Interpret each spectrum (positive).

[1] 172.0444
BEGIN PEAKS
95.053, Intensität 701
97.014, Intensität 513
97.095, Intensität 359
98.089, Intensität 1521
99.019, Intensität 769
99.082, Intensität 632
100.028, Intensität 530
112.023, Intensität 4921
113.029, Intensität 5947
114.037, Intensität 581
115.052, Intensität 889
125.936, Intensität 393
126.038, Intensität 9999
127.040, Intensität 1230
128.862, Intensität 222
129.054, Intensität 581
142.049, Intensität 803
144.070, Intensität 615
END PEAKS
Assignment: Neutral losses: CH2O2 to 126.038, C2H4O2 to 112.023. tR 7.2 min.

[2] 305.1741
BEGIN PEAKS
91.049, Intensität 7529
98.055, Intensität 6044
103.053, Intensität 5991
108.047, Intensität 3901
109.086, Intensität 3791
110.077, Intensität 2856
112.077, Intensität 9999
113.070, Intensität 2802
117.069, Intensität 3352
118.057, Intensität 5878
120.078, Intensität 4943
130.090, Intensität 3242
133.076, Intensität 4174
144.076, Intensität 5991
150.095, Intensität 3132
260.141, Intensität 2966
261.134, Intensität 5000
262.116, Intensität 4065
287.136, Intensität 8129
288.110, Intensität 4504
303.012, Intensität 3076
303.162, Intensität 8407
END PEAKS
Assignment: Not annotated. tR 7.3 min.

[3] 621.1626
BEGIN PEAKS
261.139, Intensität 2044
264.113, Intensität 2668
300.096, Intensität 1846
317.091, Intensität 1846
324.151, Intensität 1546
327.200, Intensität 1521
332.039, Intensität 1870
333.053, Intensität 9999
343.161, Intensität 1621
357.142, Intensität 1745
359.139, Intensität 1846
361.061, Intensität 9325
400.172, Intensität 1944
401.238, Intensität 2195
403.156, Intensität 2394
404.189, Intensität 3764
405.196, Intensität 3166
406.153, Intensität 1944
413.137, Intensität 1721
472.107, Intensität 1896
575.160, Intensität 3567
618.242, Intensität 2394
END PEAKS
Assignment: Tentative formulas, best first: C20H33N2O20+ (91% of fragment height). tR 7.4 min.

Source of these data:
Organism or sample type: Bacillus
Mass spectrometer: micrOTOF-Q II
Study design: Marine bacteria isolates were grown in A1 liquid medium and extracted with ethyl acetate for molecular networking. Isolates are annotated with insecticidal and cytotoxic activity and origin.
Sample metadata: method: C18 reverse phase, ESI positive, micrOTOF-Q II; setting: marine, Antarctica; insecticidal activity class: C; extract: ethyl acetate; material: bacterial culture extract; medium: A1 liquid medium
Data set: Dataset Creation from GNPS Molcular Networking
